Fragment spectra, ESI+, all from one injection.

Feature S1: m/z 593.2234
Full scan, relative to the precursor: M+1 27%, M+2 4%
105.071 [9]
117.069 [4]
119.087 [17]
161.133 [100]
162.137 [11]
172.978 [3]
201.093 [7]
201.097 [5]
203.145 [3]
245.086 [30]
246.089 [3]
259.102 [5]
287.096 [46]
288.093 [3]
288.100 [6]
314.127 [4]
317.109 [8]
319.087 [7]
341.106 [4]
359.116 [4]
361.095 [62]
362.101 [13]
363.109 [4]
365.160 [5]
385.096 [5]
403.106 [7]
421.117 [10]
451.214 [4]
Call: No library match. Formula: undetermined. By mass alone: 161.133 C12H17+, 105.071 C8H9+. RT = 7.2 min Collision energy 15.

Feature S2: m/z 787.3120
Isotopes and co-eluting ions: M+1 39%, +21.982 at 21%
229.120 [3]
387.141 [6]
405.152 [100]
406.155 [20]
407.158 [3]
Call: Tentative composition C38H52NaO16+. Confidence 0.50. RT = 7.2 min Collision energy 15.

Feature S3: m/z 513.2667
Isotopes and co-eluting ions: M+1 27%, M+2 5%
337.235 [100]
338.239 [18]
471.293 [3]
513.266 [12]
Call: Likely formula C24H42O10 ([M+Na]+, ion C24H42NaO10+). Confidence 0.79. RT = 7.2 min Collision energy 15.
Ranked candidates for C24H42O10 [M+Na]+: 10-Hydroxy-octadec-12Z-enoate-9-glucuronide, CCCCCC=CCC(O)C(CCCCCCCC(=O)O)OC1OC(C(=O)O)C(O)C(O)C1O, p=0.09; 9-Hydroxy-10-O-glucuronoside-12Z-octadecenoate, CCCCCC=CCC(OC1OC(C(=O)O)C(O)C(O)C1O)C(O)CCCCCCCC(=O)O, p=0.07; 12-Hydroxy-13-O-glucuronoside-octadec-9Z-enoate, CCCCCC(O)C(CC=CCCCCCCCC(=O)O)OC1OC(C(=O)O)C(O)C(O)C1O, p=0.06; 12-O-Glucuronoside-13-hydroxyoctadec-9Z-enoate, CCCCCC(OC1OC(C(=O)O)C(O)C(O)C1O)C(O)CC=CCCCCCCCC(=O)O, p=0.06; something else, p=0.72
Annotated peaks: 337.235 C18H34NaO4+; 513.266 precursor

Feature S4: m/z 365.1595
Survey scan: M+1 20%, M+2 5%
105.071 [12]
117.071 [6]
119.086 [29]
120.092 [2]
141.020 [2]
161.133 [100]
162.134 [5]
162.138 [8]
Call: Likely formula C19H24O7 ([M+H]+, ion C19H25O7+). Confidence 0.77. RT = 7.2 min Collision energy 15.
Ranked candidates: CC(C)Cc1ccc(C(C)C(=O)OCC(O)C2OC(=O)C(O)=C2O)cc1 as [M+H]+, p=0.25; CC(C)Cc1ccc(C(C)C(=O)OC2OC(C(=O)O)C(O)C(O)C2O)cc1 as [M+H-H2O]+, p=0.18; CC(C)Cc1ccc(C(C)C(=O)OC2C(=O)C(=O)OC2C(O)CO)cc1 as [M+H]+, p=0.07; something else, p=0.50
Annotated peaks: 105.071 C8H9+; 117.071 C9H9+; 119.086 C9H11+; 161.133 C12H17+

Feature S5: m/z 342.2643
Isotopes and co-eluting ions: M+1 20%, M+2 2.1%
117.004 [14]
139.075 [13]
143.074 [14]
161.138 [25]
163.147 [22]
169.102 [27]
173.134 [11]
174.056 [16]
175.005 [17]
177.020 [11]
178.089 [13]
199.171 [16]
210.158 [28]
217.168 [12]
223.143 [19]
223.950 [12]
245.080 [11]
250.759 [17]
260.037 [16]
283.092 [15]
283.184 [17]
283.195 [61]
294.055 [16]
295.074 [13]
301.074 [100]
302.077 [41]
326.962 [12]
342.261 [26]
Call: Tentative composition C19H36NO4+. This scan alone may not settle the call. Much of the strong signal is not assigned to this ion. RT = 7.3 min Collision energy 15.

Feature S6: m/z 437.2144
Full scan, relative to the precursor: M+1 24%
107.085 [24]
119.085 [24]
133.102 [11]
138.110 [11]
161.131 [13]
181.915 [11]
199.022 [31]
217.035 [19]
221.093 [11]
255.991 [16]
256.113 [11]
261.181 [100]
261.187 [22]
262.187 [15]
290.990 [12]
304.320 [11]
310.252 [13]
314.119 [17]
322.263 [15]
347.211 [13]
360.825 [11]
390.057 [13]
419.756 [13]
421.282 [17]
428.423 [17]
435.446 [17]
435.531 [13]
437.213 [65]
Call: Tentative composition C21H34NaO8+. RT = 7.3 min Collision energy 15.

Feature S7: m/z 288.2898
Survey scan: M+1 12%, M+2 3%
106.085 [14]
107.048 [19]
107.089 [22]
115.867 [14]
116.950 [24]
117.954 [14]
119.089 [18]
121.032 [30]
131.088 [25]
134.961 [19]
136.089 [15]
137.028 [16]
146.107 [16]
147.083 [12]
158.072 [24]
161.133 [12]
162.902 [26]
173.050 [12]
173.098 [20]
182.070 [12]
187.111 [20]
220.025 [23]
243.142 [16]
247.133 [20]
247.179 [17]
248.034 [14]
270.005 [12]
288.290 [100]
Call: Tentative composition C17H38NO2+. This scan alone may not settle the call. Much of the strong signal is not assigned to this ion. RT = 7.3 min Collision energy 15.

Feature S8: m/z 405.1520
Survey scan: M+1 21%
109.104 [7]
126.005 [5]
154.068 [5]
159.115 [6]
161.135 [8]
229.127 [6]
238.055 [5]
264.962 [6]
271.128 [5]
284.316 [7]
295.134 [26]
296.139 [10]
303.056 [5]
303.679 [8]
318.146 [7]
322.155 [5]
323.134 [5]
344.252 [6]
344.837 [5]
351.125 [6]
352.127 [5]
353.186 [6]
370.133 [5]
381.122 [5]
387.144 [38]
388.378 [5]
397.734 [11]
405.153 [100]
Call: Composition C19H26NaO8+; not identified further. This scan alone may not settle the call. RT = 7.3 min Collision energy 15.

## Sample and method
Mass spectrometer: Waters SYNAPT G2-S
